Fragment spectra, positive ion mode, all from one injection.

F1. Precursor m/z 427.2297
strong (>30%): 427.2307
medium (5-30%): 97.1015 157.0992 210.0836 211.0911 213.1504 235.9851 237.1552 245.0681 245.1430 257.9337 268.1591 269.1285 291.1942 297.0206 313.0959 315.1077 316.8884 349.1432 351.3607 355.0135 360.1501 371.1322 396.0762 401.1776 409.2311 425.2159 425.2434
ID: The ion is C20H36NaO8+. Another ion of the same compound would help confirm this. Some main peaks are unassigned, so the spectrum may be mixed. Observed at 248 s.

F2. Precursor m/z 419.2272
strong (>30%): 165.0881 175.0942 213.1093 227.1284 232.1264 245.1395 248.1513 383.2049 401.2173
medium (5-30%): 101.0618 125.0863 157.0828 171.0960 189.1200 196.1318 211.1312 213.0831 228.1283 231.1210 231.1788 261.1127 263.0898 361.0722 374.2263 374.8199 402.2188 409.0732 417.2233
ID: Best ion formula, uncertain: C20H35O9+. A better scan would help confirm this. Some main peaks are unassigned, so the spectrum may be mixed. Observed at 246 s.

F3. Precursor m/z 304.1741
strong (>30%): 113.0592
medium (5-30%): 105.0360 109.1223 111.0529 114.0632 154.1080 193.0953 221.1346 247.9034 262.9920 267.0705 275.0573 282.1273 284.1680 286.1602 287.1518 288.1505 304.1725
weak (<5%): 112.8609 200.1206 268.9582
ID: Best ion formula, uncertain: C14H26NO6+. A better scan would help confirm this. Observed at 277 s.
Annotated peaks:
- m/z 304.1725 C14H26NO6+ (precursor)
- m/z 287.1518 C14H23O6+ (NH3 lost)
- m/z 113.0592 C6H9O2+ (C8H17NO4 lost)
Structure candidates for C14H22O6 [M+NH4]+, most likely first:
- C=C(C)C(=O)OCCOCCOCCOC(=O)C(=C)C 13%
- something else 87%

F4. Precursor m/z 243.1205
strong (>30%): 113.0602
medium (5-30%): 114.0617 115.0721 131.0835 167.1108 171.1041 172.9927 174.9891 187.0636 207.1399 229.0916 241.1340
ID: Best ion formula, uncertain: C12H19O5+. Another ion of the same compound would help confirm this. Observed at 272 s.

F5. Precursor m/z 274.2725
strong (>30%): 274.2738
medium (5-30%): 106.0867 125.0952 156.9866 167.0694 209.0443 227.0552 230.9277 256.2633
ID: Best ion formula, uncertain: C16H36NO2+. Observed at 279 s.

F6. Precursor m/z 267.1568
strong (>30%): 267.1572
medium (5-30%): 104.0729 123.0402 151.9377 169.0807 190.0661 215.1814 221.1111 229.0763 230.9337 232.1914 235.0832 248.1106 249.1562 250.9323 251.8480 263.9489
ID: Best ion formula, uncertain: C15H23O4+. A better scan would help confirm this. Some main peaks are unassigned, so the spectrum may be mixed. Observed at 253 s.

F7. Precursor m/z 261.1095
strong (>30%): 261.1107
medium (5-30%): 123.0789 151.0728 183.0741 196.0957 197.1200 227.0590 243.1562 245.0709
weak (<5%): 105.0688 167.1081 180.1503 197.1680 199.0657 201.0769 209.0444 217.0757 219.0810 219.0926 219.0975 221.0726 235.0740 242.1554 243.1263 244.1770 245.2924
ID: Best ion formula, uncertain: C13H18NaO4+. Another ion of the same compound would help confirm this. Observed at 243 s.

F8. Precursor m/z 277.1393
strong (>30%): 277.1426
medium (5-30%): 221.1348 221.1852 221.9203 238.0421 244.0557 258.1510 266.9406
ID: Best ion formula, uncertain: C14H22NaO4+. Another ion of the same compound would help confirm this. Observed at 294 s.

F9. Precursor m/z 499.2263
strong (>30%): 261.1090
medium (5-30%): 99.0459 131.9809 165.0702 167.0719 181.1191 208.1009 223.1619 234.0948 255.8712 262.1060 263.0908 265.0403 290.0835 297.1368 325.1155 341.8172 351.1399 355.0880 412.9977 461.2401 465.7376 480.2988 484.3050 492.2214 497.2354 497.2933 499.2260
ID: Best ion formula, uncertain: C26H36NaO8+. Another ion of the same compound would help confirm this. Observed at 247 s.
Annotated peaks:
- m/z 499.2260 C26H36NaO8+ (precursor)
- m/z 297.1368 C15H21O6+
- m/z 261.1090 C13H18NaO4+
- m/z 181.1191 C9H18NaO2+
- m/z 167.0719 C9H11O3+
- m/z 165.0702 C13H9+
- m/z 99.0459 C5H7O2+

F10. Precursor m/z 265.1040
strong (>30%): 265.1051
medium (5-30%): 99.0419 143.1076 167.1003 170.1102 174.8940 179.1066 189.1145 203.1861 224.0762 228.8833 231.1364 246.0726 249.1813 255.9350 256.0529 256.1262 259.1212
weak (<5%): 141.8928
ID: Best ion formula, uncertain: C12H18NaO5+. Another ion of the same compound would help confirm this. Observed at 280 s.

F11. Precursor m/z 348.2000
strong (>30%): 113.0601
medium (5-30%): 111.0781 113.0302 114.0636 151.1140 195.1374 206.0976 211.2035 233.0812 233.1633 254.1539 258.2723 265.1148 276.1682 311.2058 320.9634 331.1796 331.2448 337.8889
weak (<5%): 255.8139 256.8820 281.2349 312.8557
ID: C16H30NO7+; most likely C16H26O7 as [M+NH4]+. No structure assigned. A better scan would help confirm this. Observed at 277 s.
Annotated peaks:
- m/z 211.2035 C14H27O+ (C2H3NO6 lost)
- m/z 195.1374 C12H19O2+ (C4H11NO5 lost)
- m/z 113.0601 C6H9O2+
Structure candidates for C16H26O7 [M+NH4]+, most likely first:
- Tetraethylene glycol dimethacrylate, C=C(C)C(=O)OCCOCCOCCOCCOC(=O)C(=C)C 37%
- something else 63%

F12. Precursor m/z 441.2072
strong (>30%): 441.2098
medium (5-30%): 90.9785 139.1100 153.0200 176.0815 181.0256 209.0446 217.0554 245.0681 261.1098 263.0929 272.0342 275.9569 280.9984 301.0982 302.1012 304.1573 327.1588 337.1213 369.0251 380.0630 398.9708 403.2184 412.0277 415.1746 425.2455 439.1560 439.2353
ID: The ion is C20H34NaO9+. Another ion of the same compound would help confirm this. Observed at 248 s.

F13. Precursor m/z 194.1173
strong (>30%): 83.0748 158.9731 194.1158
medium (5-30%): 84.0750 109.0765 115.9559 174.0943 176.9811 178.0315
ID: Best ion formula, uncertain: C11H16NO2+. Observed at 280 s.

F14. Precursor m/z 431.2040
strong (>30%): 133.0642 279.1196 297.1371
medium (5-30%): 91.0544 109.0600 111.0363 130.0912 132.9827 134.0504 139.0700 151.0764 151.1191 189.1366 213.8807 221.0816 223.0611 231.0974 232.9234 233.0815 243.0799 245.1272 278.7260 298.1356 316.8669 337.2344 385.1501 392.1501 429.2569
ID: The ion is C24H31O7+. A better scan would help confirm this. Some main peaks are unassigned, so the spectrum may be mixed. Observed at 297 s.

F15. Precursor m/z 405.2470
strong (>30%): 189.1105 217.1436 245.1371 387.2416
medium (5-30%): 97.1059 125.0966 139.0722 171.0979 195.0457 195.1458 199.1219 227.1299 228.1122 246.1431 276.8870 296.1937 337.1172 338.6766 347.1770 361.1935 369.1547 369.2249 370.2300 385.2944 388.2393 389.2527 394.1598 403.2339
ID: The ion is C20H37O8+. A better scan would help confirm this. Observed at 252 s.

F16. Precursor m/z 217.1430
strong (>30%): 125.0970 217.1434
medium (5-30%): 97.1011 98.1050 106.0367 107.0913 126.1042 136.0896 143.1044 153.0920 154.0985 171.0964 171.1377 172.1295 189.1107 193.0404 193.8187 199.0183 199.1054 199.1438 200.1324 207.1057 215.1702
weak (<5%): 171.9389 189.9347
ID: C11H21O4+; most likely C11H20O4 as [M+H]+. No structure assigned. Observed at 259 s.
Annotated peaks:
- m/z 217.1434 C11H21O4+ (precursor)
- m/z 189.1107 C9H17O4+ (C2H4 lost)
- m/z 171.1377 C10H19O2+ (CH2O2 lost)
- m/z 153.0920 C9H13O2+ (C2H8O2 lost)
- m/z 125.0970 C8H13O+ (C3H8O3 lost)
- m/z 97.1011 C7H13+ (C4H8O4 lost)
Structure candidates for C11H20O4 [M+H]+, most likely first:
- azelaic acid monoethyl ester, CCOC(=O)CCCCCCCC(=O)O 17%
- something else 83%

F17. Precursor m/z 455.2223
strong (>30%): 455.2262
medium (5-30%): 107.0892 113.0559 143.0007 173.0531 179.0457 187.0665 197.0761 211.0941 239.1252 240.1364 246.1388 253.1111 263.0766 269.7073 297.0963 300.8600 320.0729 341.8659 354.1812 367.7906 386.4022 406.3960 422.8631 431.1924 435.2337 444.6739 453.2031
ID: Best ion formula, uncertain: C21H36NaO9+. Another ion of the same compound would help confirm this. Observed at 259 s.

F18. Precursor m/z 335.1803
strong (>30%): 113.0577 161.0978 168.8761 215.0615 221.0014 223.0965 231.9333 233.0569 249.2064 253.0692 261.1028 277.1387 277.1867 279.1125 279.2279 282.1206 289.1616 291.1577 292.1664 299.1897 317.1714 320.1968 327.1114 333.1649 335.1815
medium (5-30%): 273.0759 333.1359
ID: Best ion formula, uncertain: C17H28NaO5+. Another ion of the same compound would help confirm this. Some main peaks are unassigned, so the spectrum may be mixed. Observed at 240 s.

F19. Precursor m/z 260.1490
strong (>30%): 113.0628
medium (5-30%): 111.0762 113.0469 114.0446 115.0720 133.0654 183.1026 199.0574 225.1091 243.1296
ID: Best ion formula, uncertain: C12H22NO5+. A better scan would help confirm this. Some main peaks are unassigned, so the spectrum may be mixed. Observed at 273 s.

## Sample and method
Acquired on: maXis
Method: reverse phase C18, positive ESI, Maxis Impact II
Run type: blank
Study: Lululemon clothes study
